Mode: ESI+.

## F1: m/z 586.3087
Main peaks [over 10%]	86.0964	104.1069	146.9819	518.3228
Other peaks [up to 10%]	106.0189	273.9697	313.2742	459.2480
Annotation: Small ions: 104.1069 C5H14NO+, 86.0964 C5H12N+. Possible markers: 104.1069 (choline). No formula scored well. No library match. It comes off at 368 s.

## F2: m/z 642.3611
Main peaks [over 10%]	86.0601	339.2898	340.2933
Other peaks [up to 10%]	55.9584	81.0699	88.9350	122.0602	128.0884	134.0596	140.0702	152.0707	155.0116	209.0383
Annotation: Small ions: 152.0707 C8H10NO2+, 140.0702 C7H10NO2+, 122.0602 C7H8NO+, 86.0601 C4H8NO+, 81.0699 C6H9+. No formula scored well. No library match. It comes off at 369 s.

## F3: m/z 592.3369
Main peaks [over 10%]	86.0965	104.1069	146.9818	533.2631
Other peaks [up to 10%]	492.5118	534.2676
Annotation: Tentatively the lipid LPC 22:5 (C30H52NO7P, [M+Na]+). It comes off at 370 s.
Peak assignments: 86.0965 C5H12N+; 104.1069 C5H14NO+; 146.9818 C2H5NaO4P+; 533.2631 C27H43NaO7P+ loss of C3H9N

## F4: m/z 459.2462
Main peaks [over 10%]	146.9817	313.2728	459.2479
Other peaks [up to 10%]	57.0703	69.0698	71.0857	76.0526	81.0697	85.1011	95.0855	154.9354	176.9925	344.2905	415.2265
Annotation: Tentative composition C21H41NaO7P+. Class: Glycerophospholipids. It comes off at 373 s.
Peak assignments: 57.0703 C4H9+; 71.0857 C5H11+; 81.0697 C6H9+; 85.1011 C6H13+; 95.0855 C7H11+; 146.9817 C2H5NaO4P+; 176.9925 C3H7NaO5P+; 313.2728 C19H37O3+ loss of C2H4NaO4P; 459.2479 C21H41NaO7P+ precursor
Ranked candidates for C21H41O7P [M+Na]+: CCCCCCCCCCCCCCCC(=O)OCC(O)COP1(=O)OCCO1 (in silico): 0.12; none of these: 0.88

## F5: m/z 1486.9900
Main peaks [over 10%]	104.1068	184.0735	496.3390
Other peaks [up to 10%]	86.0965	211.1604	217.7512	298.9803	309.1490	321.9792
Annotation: Small ions: 104.1068 C5H14NO+, 86.0965 C5H12N+. Possible markers: 104.1068 (choline). No formula scored well. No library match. It comes off at 374 s.

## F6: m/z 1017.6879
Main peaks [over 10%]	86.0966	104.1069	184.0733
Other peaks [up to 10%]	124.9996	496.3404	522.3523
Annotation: Small ions: 104.1069 C5H14NO+, 86.0966 C5H12N+. Possible markers: 104.1069 (choline). No formula scored well. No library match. It comes off at 376 s.

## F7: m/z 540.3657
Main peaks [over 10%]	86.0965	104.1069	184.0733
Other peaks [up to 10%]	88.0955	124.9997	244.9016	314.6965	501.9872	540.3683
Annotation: Likely formula C26H54NO8P ([M+H]+, ion C26H55NO8P+). Class: Glycerophospholipids. It comes off at 379 s.
Peak assignments: 86.0965 C5H12N+; 104.1069 C5H14NO+; 124.9997 C2H6O4P+; 184.0733 C5H15NO4P+; 540.3683 C26H55NO8P+ precursor

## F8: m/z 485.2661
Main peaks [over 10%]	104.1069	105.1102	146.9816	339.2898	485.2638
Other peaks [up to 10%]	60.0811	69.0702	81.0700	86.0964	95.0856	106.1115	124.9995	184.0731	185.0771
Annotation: Small ions: 104.1069 C5H14NO+, 86.0964 C5H12N+, 81.0700 C6H9+, 69.0702 C5H9+. Possible markers: 104.1069 (choline). No formula scored well. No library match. It comes off at 382 s.

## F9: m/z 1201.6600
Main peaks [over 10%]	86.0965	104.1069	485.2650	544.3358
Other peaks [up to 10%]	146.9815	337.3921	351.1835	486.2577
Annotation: Small ions: 104.1069 C5H14NO+, 86.0965 C5H12N+. Possible markers: 104.1069 (choline). No formula scored well. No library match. It comes off at 383 s.

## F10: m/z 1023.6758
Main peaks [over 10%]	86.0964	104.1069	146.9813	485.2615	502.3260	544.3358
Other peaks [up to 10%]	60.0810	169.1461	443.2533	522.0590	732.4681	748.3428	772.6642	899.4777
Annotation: Small ions: 104.1069 C5H14NO+, 86.0964 C5H12N+. Possible markers: 104.1069 (choline). No formula scored well. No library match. It comes off at 384 s.

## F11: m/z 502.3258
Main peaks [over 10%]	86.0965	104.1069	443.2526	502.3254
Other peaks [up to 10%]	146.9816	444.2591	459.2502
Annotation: Likely formula C24H50NO6P ([M+Na]+, ion C24H50NNaO6P+). Class: Glycerophospholipids. It comes off at 385 s.
Peak assignments: 86.0965 C5H12N+; 104.1069 C5H14NO+; 443.2526 C21H41NaO6P+ loss of C3H9N; 502.3254 C24H50NNaO6P+ precursor

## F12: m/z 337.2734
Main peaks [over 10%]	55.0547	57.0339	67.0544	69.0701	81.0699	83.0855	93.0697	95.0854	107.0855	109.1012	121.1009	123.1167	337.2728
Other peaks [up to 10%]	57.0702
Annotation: Likely the lipid MG 18:2 (C21H38O4, [M+H-H2O]+). It comes off at 386 s.
Peak assignments: 55.0547 C4H7+; 57.0339 C3H5O+; 57.0702 C4H9+; 67.0544 C5H7+; 69.0701 C5H9+; 81.0699 C6H9+; 83.0855 C6H11+; 93.0697 C7H9+; 95.0854 C7H11+; 107.0855 C8H11+; 109.1012 C8H13+; 121.1009 C9H13+; 123.1167 C9H15+; 337.2728 C21H37O3+ precursor

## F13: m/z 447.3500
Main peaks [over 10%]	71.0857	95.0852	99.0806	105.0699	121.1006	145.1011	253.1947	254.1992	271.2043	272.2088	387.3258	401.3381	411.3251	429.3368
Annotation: Small ions: 145.1011 C11H13+, 121.1006 C9H13+, 105.0699 C8H9+, 99.0806 C6H11O+, 95.0852 C7H11+, 71.0857 C5H11+. No formula scored well. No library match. It comes off at 388 s.

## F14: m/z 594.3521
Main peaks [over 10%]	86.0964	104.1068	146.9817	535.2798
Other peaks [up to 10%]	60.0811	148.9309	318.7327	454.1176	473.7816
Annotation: Tentatively the lipid LPC 22:4 (C30H54NO7P, [M+Na]+). It comes off at 390 s.
Peak assignments: 86.0964 C5H12N+; 104.1068 C5H14NO+; 146.9817 C2H5NaO4P+; 535.2798 C27H45NaO7P+ loss of C3H9N

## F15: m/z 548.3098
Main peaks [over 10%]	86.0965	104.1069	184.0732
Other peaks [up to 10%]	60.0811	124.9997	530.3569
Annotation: Small ions: 104.1069 C5H14NO+, 86.0965 C5H12N+, 60.0811 C3H10N+. Possible markers: 104.1069 (choline). No formula scored well. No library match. It comes off at 391 s.

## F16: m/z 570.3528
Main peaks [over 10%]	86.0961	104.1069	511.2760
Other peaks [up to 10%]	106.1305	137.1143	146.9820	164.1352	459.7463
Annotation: Tentatively the lipid LPC 20:2 (C28H54NO7P, [M+Na]+). It comes off at 396 s.
Peak assignments: 86.0961 C5H12N+; 104.1069 C5H14NO+; 146.9820 C2H5NaO4P+

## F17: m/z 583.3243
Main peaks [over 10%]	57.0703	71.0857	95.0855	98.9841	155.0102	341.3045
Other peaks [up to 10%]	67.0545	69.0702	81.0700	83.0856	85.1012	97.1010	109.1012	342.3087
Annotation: Likely the lipid LPI 18:0 (C27H53O12P, [M+H-H2O]+). It comes off at 402 s.
Peak assignments: 57.0703 C4H9+; 67.0545 C5H7+; 71.0857 C5H11+; 81.0700 C6H9+; 85.1012 C6H13+; 95.0855 C7H11+; 97.1010 C7H13+; 98.9841 H4O4P+; 155.0102 C3H8O5P+; 341.3045 C21H41O3+

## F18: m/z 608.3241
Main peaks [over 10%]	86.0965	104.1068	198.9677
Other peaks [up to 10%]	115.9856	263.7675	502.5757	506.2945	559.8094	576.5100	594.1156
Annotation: Small ions: 104.1068 C5H14NO+, 86.0965 C5H12N+. Possible markers: 104.1068 (choline), 86.0965 (leucine or isoleucine immonium). No formula scored well. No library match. It comes off at 404 s.

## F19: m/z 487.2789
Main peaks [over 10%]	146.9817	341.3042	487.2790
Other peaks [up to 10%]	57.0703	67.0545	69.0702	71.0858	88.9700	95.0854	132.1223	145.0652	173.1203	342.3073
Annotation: Likely formula C23H45O7P ([M+Na]+, ion C23H45NaO7P+). It comes off at 409 s.
Peak assignments: 57.0703 C4H9+; 67.0545 C5H7+; 69.0702 C5H9+; 71.0858 C5H11+; 95.0854 C7H11+; 145.0652 C10H9O+; 146.9817 C2H5NaO4P+; 341.3042 C21H41O3+ loss of C2H4NaO4P; 487.2790 C23H45NaO7P+ precursor
Ranked candidates for C23H45O7P [M+Na]+: CCCCCCCCCCCCCCCCCC(=O)OCC(O)COP1(=O)OCCO1 (in silico): 0.19; none of these: 0.81

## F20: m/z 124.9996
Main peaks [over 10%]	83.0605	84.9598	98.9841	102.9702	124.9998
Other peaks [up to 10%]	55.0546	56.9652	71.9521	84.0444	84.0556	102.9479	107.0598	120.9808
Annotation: Likely inorganic or metal-containing ion. It comes off at 411 s.

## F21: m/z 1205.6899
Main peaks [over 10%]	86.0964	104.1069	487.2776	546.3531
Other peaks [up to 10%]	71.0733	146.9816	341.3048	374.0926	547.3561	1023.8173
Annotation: Small ions: 104.1069 C5H14NO+, 86.0964 C5H12N+. Possible markers: 104.1069 (choline). No formula scored well. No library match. It comes off at 411 s.

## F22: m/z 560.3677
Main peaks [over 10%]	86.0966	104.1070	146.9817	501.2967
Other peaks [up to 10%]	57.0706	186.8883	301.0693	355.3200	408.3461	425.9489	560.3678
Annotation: Tentatively the lipid LPC 19:0 (C27H56NO7P, [M+Na]+). It comes off at 430 s.
Peak assignments: 86.0966 C5H12N+; 104.1070 C5H14NO+; 146.9817 C2H5NaO4P+; 355.3200 C22H43O3+; 501.2967 C24H47NaO7P+ loss of C3H9N; 560.3678 C27H56NNaO7P+ precursor

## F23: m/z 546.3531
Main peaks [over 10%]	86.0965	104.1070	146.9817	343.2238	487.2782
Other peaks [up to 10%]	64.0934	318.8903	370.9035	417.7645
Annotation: Likely formula C26H54NO7P ([M+Na]+, ion C26H54NNaO7P+). Class: Glycerophospholipids. It comes off at 431 s.
Peak assignments: 86.0965 C5H12N+; 104.1070 C5H14NO+; 146.9817 C2H5NaO4P+; 343.2238 C15H36O6P+; 487.2782 C23H45NaO7P+ loss of C3H9N

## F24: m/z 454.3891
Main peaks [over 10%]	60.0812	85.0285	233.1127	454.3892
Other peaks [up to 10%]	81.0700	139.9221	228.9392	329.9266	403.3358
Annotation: Tentative composition C27H52NO4+. It comes off at 455 s.
Peak assignments: 60.0812 C3H10N+; 81.0700 C6H9+; 85.0285 C4H5O2+; 454.3892 C27H52NO4+ precursor

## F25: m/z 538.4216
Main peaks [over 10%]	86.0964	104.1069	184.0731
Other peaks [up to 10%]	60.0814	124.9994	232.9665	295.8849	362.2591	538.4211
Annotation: Likely formula C28H60NO6P ([M+H]+, ion C28H61NO6P+). It comes off at 465 s.
Peak assignments: 86.0964 C5H12N+; 104.1069 C5H14NO+; 124.9994 C2H6O4P+; 184.0731 C5H15NO4P+; 538.4211 C28H61NO6P+ precursor

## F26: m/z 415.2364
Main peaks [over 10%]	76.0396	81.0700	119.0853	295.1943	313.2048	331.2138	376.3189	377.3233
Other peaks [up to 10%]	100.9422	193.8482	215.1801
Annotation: Small ions: 119.0853 C9H11+, 81.0700 C6H9+, 76.0396 C2H6NO2+. No formula scored well. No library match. It comes off at 465 s.

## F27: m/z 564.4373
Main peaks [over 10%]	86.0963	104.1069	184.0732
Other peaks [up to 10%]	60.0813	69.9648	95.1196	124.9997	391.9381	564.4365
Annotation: Likely formula C30H62NO6P ([M+H]+, ion C30H63NO6P+). Class: Glycerophospholipids. It comes off at 470 s.
Peak assignments: 86.0963 C5H12N+; 104.1069 C5H14NO+; 184.0732 C5H15NO4P+; 564.4365 C30H63NO6P+ precursor

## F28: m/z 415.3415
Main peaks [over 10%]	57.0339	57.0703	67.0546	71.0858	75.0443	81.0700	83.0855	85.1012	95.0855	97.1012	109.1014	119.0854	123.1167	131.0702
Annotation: Likely formula C24H46O5 ([M+H]+, ion C24H47O5+). Class: Glycerolipids. It comes off at 484 s.
Peak assignments: 57.0339 C3H5O+; 57.0703 C4H9+; 67.0546 C5H7+; 71.0858 C5H11+; 75.0443 C3H7O2+; 81.0700 C6H9+; 83.0855 C6H11+; 85.1012 C6H13+; 95.0855 C7H11+; 97.1012 C7H13+; 109.1014 C8H13+; 119.0854 C9H11+; 123.1167 C9H15+; 131.0702 C6H11O3+
Ranked candidates for C24H48O6 [M+H-H2O]+: 3-(2,3-Dihydroxypropoxy)-2-hydroxypropyl stearate, CCCCCCCCCCCCCCCCCC(=O)OCC(O)COCC(O)CO: 0.11; [2-(2,3-dihydroxypropoxy)-3-hydroxypropyl] octadecanoate, CCCCCCCCCCCCCCCCCC(=O)OCC(CO)OCC(O)CO: 0.03; none of these: 0.86

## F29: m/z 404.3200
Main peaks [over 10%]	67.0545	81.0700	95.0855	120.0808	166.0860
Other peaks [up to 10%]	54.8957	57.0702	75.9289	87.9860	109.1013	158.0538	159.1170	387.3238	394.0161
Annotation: Small ions: 120.0808 C8H10N+, 109.1013 C8H13+, 95.0855 C7H11+, 81.0700 C6H9+, 67.0545 C5H7+, 57.0702 C4H9+. Possible markers: 120.0808 (phenylalanine immonium). Tentative formulas, best first: C22H46NO3S+, score 0.21. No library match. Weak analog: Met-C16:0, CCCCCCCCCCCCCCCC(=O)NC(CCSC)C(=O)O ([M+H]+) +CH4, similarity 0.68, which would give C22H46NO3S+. It comes off at 490 s.

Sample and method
Source: Homo sapiens
MS platform: Q Exactive
This injection: sampling clock time: 5:20; clinical group: sleep deprivation; material: blood plasma; method: C18 positive mode Q Exactive; time: Visit1; extract: methanol-water (4:1)
Project: ONR Primary - Human-Plasma
